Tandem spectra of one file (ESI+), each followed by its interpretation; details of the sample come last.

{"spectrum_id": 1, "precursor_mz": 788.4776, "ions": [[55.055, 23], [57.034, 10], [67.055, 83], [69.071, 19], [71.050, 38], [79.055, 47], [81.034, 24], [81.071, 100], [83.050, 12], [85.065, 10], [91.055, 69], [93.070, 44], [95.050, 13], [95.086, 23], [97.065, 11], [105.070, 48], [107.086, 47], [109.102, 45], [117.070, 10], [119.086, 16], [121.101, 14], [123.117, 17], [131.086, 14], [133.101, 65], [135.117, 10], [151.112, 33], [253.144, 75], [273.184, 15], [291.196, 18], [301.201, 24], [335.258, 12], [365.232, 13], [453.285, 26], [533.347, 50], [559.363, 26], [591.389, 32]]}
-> Small ions: 151.112 C10H15O+, 135.117 C10H15+, 133.101 C10H13+, 131.086 C10H11+, 123.117 C9H15+, 121.101 C9H13+, 119.086 C9H11+, 117.070 C9H9+, 109.102 C8H13+, 107.086 C8H11+, 105.070 C8H9+, 97.065 C6H9O+, 95.086 C7H11+, 95.050 C6H7O+, 93.070 C7H9+, 91.055 C7H7+, 85.065 C5H9O+. No confident formula. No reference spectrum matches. Energy setting: 27.5.

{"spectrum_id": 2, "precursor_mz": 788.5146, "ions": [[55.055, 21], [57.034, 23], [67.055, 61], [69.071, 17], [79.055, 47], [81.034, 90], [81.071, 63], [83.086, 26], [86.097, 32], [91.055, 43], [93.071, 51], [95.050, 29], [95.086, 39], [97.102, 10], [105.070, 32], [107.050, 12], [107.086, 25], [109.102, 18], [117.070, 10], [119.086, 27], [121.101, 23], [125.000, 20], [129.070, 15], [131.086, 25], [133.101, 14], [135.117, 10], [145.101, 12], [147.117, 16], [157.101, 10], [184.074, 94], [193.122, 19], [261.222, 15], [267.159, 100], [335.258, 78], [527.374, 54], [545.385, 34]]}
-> Small ions: 157.101 C12H13+, 147.117 C11H15+, 145.101 C11H13+, 135.117 C10H15+, 133.101 C10H13+, 131.086 C10H11+, 129.070 C10H9+, 121.101 C9H13+, 119.086 C9H11+, 117.070 C9H9+, 109.102 C8H13+, 107.086 C8H11+, 107.050 C7H7O+, 105.070 C8H9+, 97.102 C7H13+, 95.086 C7H11+, 95.050 C6H7O+, 93.071 C7H9+, 91.055 C7H7+, 86.097 C5H12N+. No confident formula. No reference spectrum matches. Energy setting: 27.5.

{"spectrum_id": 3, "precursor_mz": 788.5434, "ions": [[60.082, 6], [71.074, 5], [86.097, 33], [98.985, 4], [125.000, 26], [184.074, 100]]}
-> Likely the lipid PS 36:2 (C42H78NO10P, [M+H]+). Energy setting: 27.5.
Peaks: m/z 184.074 C5H15NO4P+ | m/z 125.000 C2H6O4P+ | m/z 98.985 H4O4P+ | m/z 86.097 C5H12N+ | m/z 60.082 C3H10N+

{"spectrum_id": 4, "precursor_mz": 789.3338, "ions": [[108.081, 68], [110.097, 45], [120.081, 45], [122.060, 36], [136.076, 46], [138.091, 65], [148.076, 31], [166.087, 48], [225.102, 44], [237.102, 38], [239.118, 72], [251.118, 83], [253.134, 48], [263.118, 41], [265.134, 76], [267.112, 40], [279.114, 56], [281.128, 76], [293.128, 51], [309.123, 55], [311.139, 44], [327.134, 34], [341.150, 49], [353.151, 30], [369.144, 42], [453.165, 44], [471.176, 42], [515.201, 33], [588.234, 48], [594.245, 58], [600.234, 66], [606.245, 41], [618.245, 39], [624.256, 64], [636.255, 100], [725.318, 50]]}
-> Neutral losses: CH2O2 + H2O to 725.318. Small ions: 166.087 C9H12NO2+, 138.091 C8H12NO+, 136.076 C8H10NO+, 122.060 C7H8NO+, 120.081 C8H10N+, 110.097 C7H12N+, 108.081 C7H10N+. No confident formula. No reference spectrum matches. Energy setting: 27.5.

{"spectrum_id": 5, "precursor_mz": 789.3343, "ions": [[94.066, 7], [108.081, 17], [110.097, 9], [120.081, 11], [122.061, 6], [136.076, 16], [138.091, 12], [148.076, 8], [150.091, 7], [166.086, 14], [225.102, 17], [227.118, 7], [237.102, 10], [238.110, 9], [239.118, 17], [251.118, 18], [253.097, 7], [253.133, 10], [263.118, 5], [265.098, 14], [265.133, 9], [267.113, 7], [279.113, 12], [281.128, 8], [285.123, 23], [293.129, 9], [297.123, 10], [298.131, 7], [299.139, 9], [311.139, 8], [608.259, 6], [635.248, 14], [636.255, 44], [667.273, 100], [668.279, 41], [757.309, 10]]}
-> C41H49N4O12+; most likely C41H48N4O12 as [M+H]+. No structure assigned. Energy setting: 27.5.
Peaks: m/z 757.309 C40H45N4O11+ loss of CH4O | m/z 667.273 C34H41N3O11+• | m/z 636.255 C33H38N3O10+ | m/z 311.139 C18H19N2O3+ | m/z 299.139 C17H19N2O3+ | m/z 297.123 C17H17N2O3+ | m/z 293.129 C18H17N2O2+ | m/z 285.123 C16H17N2O3+ | m/z 281.128 C17H17N2O2+ | m/z 279.113 C17H15N2O2+ | m/z 267.113 C16H15N2O2+ | m/z 265.133 C17H17N2O+ | m/z 265.098 C16H13N2O2+ | m/z 263.118 C17H15N2O+ | m/z 253.133 C16H17N2O+ | m/z 253.097 C15H13N2O2+ | m/z 251.118 C16H15N2O+ | m/z 239.118 C15H15N2O+ | m/z 237.102 C15H13N2O+ | m/z 227.118 C14H15N2O+ | m/z 225.102 C14H13N2O+ | m/z 166.086 C9H12NO2+ | m/z 150.091 C9H12NO+ | m/z 148.076 C9H10NO+ | m/z 138.091 C8H12NO+ | m/z 136.076 C8H10NO+ | m/z 122.061 C7H8NO+ | m/z 120.081 C8H10N+ | m/z 110.097 C7H12N+ | m/z 108.081 C7H10N+ | m/z 94.066 C6H8N+

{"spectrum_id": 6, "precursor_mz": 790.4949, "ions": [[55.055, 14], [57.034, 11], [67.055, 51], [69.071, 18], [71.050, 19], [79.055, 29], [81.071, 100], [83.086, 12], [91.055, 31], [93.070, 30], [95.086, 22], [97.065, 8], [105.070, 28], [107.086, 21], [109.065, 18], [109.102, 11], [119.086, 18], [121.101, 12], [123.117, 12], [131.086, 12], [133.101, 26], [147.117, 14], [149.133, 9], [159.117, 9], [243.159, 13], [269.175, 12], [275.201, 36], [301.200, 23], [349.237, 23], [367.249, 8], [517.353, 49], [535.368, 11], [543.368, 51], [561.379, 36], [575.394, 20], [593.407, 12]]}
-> Small ions: 159.117 C12H15+, 149.133 C11H17+, 147.117 C11H15+, 133.101 C10H13+, 131.086 C10H11+, 123.117 C9H15+, 121.101 C9H13+, 119.086 C9H11+, 109.102 C8H13+, 109.065 C7H9O+, 107.086 C8H11+, 105.070 C8H9+, 97.065 C6H9O+, 95.086 C7H11+, 93.070 C7H9+. No confident formula. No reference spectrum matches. Energy setting: 27.5.

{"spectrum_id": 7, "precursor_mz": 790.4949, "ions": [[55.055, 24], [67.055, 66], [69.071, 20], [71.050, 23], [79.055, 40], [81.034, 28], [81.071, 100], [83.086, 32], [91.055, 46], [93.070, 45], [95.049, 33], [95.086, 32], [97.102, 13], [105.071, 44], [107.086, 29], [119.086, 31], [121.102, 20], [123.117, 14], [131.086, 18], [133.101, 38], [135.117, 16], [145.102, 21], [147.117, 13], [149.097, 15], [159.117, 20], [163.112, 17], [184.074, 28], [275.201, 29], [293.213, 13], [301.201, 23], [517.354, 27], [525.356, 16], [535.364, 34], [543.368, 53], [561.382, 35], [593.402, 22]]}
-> Small ions: 163.112 C11H15O+, 159.117 C12H15+, 149.097 C10H13O+, 147.117 C11H15+, 145.102 C11H13+, 135.117 C10H15+, 133.101 C10H13+, 131.086 C10H11+, 123.117 C9H15+, 121.102 C9H13+, 119.086 C9H11+, 107.086 C8H11+, 105.071 C8H9+, 97.102 C7H13+, 95.049 C6H7O+, 93.070 C7H9+, 91.055 C7H7+. No confident formula. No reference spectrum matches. Energy setting: 27.5.

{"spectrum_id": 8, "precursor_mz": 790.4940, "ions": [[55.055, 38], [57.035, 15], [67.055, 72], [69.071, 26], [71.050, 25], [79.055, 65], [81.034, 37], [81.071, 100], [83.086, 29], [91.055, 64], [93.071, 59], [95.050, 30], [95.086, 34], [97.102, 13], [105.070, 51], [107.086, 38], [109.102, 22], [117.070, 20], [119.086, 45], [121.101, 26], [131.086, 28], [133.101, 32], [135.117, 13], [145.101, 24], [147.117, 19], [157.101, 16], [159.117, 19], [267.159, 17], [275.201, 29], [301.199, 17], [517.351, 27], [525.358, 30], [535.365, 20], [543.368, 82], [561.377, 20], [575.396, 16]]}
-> Small ions: 159.117 C12H15+, 157.101 C12H13+, 147.117 C11H15+, 145.101 C11H13+, 135.117 C10H15+, 133.101 C10H13+, 131.086 C10H11+, 121.101 C9H13+, 119.086 C9H11+, 117.070 C9H9+, 109.102 C8H13+, 107.086 C8H11+, 105.070 C8H9+, 95.086 C7H11+, 95.050 C6H7O+, 91.055 C7H7+. No confident formula. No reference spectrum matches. Energy setting: 27.5.

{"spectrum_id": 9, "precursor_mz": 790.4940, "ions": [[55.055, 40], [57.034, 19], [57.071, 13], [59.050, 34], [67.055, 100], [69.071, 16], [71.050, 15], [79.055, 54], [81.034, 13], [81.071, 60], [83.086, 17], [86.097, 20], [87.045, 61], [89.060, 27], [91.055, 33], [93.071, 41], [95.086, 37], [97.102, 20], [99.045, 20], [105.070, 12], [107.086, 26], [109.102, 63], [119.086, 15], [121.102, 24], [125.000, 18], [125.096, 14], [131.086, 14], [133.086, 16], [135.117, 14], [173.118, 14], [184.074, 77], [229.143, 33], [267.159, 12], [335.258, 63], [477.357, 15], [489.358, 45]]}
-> Small ions: 173.118 C9H17O3+, 135.117 C10H15+, 133.086 C6H13O3+, 131.086 C10H11+, 125.096 C8H13O+, 121.102 C9H13+, 119.086 C9H11+, 109.102 C8H13+, 107.086 C8H11+, 105.070 C8H9+, 99.045 C5H7O2+, 97.102 C7H13+, 95.086 C7H11+, 93.071 C7H9+, 91.055 C7H7+, 86.097 C5H12N+, 81.034 C5H5O+. No confident formula. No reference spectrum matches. Energy setting: 27.5.

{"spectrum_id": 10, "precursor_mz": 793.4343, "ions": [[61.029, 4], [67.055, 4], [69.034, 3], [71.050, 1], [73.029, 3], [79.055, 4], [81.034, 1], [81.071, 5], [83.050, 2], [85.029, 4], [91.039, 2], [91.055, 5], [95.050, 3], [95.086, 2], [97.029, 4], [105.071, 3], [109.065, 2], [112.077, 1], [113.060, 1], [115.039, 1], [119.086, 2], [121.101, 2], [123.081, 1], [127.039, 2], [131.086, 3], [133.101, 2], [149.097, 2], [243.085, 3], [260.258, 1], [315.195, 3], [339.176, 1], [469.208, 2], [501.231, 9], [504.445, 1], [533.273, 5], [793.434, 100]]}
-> Small ions: 149.097 C10H13O+, 133.101 C10H13+, 131.086 C10H11+, 127.039 C6H7O3+, 123.081 C8H11O+, 121.101 C9H13+, 115.039 C5H7O3+, 113.060 C6H9O2+, 109.065 C7H9O+, 97.029 C5H5O2+, 91.039 C3H7O3+, 71.050 C4H7O+. No confident formula. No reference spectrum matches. Energy setting: 27.5.

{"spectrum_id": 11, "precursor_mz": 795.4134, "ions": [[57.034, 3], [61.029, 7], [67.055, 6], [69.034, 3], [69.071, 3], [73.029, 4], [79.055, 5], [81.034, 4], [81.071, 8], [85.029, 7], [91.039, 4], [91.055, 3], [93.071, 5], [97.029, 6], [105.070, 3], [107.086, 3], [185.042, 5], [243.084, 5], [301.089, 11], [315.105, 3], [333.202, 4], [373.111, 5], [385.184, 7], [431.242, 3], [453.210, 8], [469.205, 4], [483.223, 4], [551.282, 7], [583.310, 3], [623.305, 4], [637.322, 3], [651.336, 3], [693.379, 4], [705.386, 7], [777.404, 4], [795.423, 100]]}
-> Neutral losses: H2O to 777.404. Small ions: 107.086 C8H11+, 105.070 C8H9+, 97.029 C5H5O2+, 91.039 C3H7O3+. No confident formula. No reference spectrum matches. Energy setting: 27.5.

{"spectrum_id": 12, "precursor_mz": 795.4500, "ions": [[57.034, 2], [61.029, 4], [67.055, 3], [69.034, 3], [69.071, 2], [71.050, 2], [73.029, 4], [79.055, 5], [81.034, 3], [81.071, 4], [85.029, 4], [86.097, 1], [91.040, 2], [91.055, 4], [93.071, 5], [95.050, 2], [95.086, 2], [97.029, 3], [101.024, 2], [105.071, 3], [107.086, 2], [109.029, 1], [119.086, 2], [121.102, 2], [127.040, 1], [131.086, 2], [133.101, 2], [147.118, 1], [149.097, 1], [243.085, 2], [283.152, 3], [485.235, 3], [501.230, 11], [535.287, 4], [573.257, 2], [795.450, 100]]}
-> Small ions: 133.101 C10H13+, 131.086 C10H11+, 119.086 C9H11+, 107.086 C8H11+. No confident formula. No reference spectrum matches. Energy setting: 27.5.

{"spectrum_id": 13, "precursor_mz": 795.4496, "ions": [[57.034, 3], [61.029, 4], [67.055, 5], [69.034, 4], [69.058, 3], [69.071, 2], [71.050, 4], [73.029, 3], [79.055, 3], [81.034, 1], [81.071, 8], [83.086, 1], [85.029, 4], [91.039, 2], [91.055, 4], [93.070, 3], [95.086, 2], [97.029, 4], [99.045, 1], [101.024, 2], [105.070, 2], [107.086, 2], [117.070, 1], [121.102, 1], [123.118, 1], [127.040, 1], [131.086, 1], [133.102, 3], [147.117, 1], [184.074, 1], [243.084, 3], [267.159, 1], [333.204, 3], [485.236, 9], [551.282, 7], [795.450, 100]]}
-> Best ion formula, uncertain: C40H68NaO14+. Energy setting: 27.5.
Peaks: m/z 795.450 precursor | m/z 551.282 C27H44NaO10+ | m/z 485.236 C22H38NaO10+ | m/z 333.204 C18H30NaO4+ | m/z 267.159 C15H23O4+ | m/z 243.084 C9H16NaO6+ | m/z 184.074 C9H12O4+• | m/z 147.117 C11H15+ | m/z 133.102 C10H13+ | m/z 131.086 C10H11+ | m/z 127.040 C6H7O3+ | m/z 123.118 C9H15+ | m/z 121.102 C9H13+ | m/z 117.070 C9H9+ | m/z 107.086 C8H11+ | m/z 105.070 C8H9+ | m/z 101.024 C4H5O3+ | m/z 99.045 C5H7O2+ | m/z 97.029 C5H5O2+ | m/z 95.086 C7H11+ | m/z 93.070 C7H9+ | m/z 91.055 C7H7+ | m/z 91.039 C3H7O3+ | m/z 85.029 C4H5O2+ | m/z 83.086 C6H11+ | m/z 81.071 C6H9+ | m/z 81.034 C5H5O+ | m/z 79.055 C6H7+ | m/z 73.029 C3H5O2+ | m/z 71.050 C4H7O+ | m/z 69.071 C5H9+ | m/z 69.034 C4H5O+ | m/z 67.055 C5H7+ | m/z 61.029 C2H5O2+ | m/z 57.034 C3H5O+

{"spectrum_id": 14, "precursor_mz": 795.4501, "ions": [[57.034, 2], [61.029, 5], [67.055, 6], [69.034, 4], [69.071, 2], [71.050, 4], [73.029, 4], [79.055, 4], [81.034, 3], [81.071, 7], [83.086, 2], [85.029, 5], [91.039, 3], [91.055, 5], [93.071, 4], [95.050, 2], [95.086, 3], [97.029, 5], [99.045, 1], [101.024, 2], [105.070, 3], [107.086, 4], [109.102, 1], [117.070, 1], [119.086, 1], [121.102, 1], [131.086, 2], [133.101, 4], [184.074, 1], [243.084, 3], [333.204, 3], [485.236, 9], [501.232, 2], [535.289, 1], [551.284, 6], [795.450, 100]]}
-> Best ion formula, uncertain: C40H68NaO14+. Energy setting: 27.5.
Peaks: m/z 795.450 precursor | m/z 551.284 C27H44NaO10+ | m/z 535.289 C27H44NaO9+ | m/z 501.232 C22H38NaO11+ | m/z 485.236 C22H38NaO10+ | m/z 333.204 C18H30NaO4+ | m/z 243.084 C9H16NaO6+ | m/z 184.074 C9H12O4+• | m/z 133.101 C10H13+ | m/z 131.086 C10H11+ | m/z 121.102 C9H13+ | m/z 119.086 C9H11+ | m/z 117.070 C9H9+ | m/z 109.102 C8H13+ | m/z 107.086 C8H11+ | m/z 105.070 C8H9+ | m/z 101.024 C4H5O3+ | m/z 99.045 C5H7O2+ | m/z 97.029 C5H5O2+ | m/z 95.086 C7H11+ | m/z 95.050 C6H7O+ | m/z 93.071 C7H9+ | m/z 91.055 C7H7+ | m/z 91.039 C3H7O3+ | m/z 85.029 C4H5O2+ | m/z 83.086 C6H11+ | m/z 81.071 C6H9+ | m/z 81.034 C5H5O+ | m/z 79.055 C6H7+ | m/z 73.029 C3H5O2+ | m/z 71.050 C4H7O+ | m/z 69.071 C5H9+ | m/z 69.034 C4H5O+ | m/z 67.055 C5H7+ | m/z 61.029 C2H5O2+ | m/z 57.034 C3H5O+

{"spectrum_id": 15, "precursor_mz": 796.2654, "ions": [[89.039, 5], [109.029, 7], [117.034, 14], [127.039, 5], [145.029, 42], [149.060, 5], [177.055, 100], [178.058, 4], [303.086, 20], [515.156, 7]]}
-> C36H46NO19+; most likely C36H42O19 as [M+NH4]+. No structure assigned. Likely class: Carboxylic acids and derivatives. Energy setting: 27.5.
Peaks: m/z 515.156 C26H27O11+ | m/z 303.086 C16H15O6+ | m/z 177.055 C10H9O3+ | m/z 149.060 C9H9O2+ | m/z 145.029 C9H5O2+ | m/z 127.039 C6H7O3+ | m/z 117.034 C8H5O+ | m/z 109.029 C6H5O2+ | m/z 89.039 C7H5+
Ranked candidates for C36H42O19 [M+NH4]+: Smilaside a, COc1cc(C=CC(=O)OCC2OC(CO)(OC3OC(COC(C)=O)C(OC(C)=O)C(O)C3O)C(OC(=O)C=Cc3ccc(O)c(OC)c3)C2O)ccc1O, p=13% | COc1cc(C=CC(=O)OCC2OC(CO)(OC3OC(COC(C)=O)C(O)C(O)C3OC(C)=O)C(OC(=O)C=Cc3ccc(O)c(OC)c3)C2O)ccc1O, p=8% | COc1cc(C=CC(=O)OCC2OC(CO)(OC3OC(COC(C)=O)C(O)C(OC(C)=O)C3O)C(OC(=O)C=Cc3ccc(O)c(OC)c3)C2O)ccc1O, p=3% | something else, p=76%

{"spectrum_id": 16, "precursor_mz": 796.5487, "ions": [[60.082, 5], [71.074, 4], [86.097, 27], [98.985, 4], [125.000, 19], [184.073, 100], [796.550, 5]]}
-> C44H79NO9P+; most likely C44H78NO9P as [M+H]+. No structure assigned. Likely class: Glycerophospholipids. Energy setting: 27.5.
Peaks: m/z 796.550 precursor | m/z 184.073 C5H15NO4P+ | m/z 125.000 C2H6O4P+ | m/z 86.097 C5H12N+ | m/z 60.082 C3H10N+

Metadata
Organism listed for the study: Persicaria chinensis
MS platform: Q Exactive
Dataset: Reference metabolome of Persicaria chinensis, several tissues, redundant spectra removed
